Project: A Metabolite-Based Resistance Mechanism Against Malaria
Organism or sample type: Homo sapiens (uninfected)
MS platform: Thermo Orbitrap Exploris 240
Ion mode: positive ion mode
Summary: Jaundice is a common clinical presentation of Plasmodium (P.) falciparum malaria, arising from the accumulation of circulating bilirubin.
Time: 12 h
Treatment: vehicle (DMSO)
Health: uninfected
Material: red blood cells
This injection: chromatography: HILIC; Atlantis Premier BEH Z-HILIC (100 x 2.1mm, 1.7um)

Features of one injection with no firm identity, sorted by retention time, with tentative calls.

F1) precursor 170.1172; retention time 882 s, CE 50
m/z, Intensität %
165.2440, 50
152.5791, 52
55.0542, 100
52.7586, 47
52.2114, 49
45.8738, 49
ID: Ion formula C9H16NO2+; adduct and structure open. A better scan would help confirm this. Some main peaks are unassigned, so the spectrum may be mixed.

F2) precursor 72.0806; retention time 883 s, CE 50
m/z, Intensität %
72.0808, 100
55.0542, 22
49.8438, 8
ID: Ion formula C4H10N+; adduct and structure open. A better scan would help confirm this. Estimated probability 0.98.

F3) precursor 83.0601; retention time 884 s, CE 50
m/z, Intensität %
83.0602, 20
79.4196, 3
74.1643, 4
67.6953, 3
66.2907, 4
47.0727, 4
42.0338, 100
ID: Ion formula C4H7N2+; adduct and structure open. A better scan would help confirm this. Estimated probability 0.94.
